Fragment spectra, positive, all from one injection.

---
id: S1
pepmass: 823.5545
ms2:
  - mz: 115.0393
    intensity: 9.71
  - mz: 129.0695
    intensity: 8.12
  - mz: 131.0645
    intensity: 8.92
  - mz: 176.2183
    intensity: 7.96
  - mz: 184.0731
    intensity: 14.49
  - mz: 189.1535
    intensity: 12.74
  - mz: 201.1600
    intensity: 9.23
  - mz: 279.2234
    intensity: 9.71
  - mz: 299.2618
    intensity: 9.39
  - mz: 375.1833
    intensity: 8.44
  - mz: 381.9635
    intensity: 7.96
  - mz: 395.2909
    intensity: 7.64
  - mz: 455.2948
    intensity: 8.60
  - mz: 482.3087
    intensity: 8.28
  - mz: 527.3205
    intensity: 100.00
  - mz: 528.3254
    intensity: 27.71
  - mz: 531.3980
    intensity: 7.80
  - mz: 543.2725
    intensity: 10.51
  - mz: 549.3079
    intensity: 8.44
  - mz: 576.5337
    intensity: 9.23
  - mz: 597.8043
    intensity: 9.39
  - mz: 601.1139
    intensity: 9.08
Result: By mass alone: 115.0393 C5H7O3+. Elutes at 7.4 min.

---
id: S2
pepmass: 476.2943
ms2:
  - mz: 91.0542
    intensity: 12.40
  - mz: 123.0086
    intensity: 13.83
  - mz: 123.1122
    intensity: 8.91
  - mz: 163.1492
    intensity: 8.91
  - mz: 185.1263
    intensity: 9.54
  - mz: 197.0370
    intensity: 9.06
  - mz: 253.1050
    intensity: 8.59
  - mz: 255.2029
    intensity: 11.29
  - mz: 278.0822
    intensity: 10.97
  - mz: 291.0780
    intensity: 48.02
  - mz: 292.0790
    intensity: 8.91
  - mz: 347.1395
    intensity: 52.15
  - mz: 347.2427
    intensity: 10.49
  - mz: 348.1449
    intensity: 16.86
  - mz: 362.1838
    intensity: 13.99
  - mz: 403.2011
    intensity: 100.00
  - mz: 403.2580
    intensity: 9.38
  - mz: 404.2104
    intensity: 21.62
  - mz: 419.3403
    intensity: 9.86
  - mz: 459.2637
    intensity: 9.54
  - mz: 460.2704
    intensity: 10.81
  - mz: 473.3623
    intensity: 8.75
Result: By mass alone: 163.1492 C12H19+, 91.0542 C7H7+. Elutes at 9.1 min.

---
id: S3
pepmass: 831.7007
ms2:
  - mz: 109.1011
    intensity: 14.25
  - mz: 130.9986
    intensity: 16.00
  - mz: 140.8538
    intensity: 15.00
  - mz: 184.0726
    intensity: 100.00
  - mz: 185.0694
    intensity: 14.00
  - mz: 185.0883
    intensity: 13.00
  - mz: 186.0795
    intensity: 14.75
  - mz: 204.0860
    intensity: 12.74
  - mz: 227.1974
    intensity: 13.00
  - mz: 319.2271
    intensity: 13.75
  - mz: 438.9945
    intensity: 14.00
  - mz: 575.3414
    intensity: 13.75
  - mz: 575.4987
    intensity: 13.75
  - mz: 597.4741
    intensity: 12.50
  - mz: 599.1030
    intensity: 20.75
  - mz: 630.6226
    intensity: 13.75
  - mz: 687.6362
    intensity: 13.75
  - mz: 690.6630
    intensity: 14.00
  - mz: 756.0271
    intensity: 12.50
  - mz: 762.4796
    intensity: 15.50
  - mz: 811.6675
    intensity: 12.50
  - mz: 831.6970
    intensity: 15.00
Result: Best ion formula, uncertain: C47H96N2O7P+. This scan alone may not settle the call. Elutes at 7.1 min.

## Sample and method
Species named by the depositors: Homo sapiens
Acquired on: maXis
Preparation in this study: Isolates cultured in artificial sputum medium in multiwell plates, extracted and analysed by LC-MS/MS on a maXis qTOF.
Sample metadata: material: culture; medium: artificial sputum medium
Project: CF Strains ASM Media
